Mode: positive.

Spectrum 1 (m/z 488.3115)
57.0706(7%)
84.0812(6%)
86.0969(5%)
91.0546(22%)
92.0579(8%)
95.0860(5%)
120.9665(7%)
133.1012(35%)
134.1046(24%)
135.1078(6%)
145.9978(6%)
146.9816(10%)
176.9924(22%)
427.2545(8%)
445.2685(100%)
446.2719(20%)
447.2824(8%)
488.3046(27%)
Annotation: A weak lead: LPE O-18:1, C23H48NO6P, [M+Na]+. Eluted at 3.2 min.
Fragment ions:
- 57.0706: C4H9+
- 84.0812: C5H10N+
- 86.0969: C5H12N+
- 91.0546: C7H7+
- 95.0860: C7H11+
- 133.1012: C10H13+
- 145.9978: C2H6NNaO3P+
- 146.9816: C2H5NaO4P+
- 176.9924: C3H7NaO5P+
- 445.2685: C21H43NaO6P+ (C2H5N lost)

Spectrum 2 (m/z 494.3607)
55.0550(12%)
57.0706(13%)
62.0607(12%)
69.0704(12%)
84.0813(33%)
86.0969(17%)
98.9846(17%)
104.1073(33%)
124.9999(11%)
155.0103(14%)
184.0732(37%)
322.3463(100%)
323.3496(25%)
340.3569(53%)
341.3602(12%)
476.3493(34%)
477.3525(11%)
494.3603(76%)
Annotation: Probably LPE O-20:1, C25H52NO6P, as [M+H]+. Eluted at 3.2 min.
Fragment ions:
- 55.0550: C4H7+
- 57.0706: C4H9+
- 62.0607: C2H8NO+
- 69.0704: C5H9+
- 84.0813: C5H10N+
- 86.0969: C5H12N+
- 98.9846: H4O4P+
- 104.1073: C5H14NO+
- 124.9999: C2H6O4P+
- 155.0103: C3H8O5P+
- 184.0732: C5H15NO4P+
- 322.3463: C22H44N+
- 340.3569: C22H46NO+
- 476.3493: C25H51NO5P+ (H2O lost)
- 494.3603: C25H53NO6P+ (precursor)

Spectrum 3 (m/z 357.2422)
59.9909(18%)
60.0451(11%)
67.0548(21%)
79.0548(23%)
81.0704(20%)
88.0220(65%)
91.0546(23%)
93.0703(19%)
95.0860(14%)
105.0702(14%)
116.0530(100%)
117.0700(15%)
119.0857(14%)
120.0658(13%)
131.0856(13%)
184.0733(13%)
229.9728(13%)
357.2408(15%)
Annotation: Ion formula probably C21H34NaO3+. This ion alone may not settle the call. Some main peaks are unassigned, so the spectrum may be mixed. Eluted at 3.2 min.

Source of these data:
Source: Mus musculus
Acquired on: Q Exactive Plus
Study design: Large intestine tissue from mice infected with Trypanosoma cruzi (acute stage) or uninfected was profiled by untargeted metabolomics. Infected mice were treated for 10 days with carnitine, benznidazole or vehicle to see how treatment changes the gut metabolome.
This injection: health: acute Chagas disease (T. cruzi infected); material: large intestine tissue; treatment: vehicle; intestine segment position: B; time: 10 days of treatment
Title: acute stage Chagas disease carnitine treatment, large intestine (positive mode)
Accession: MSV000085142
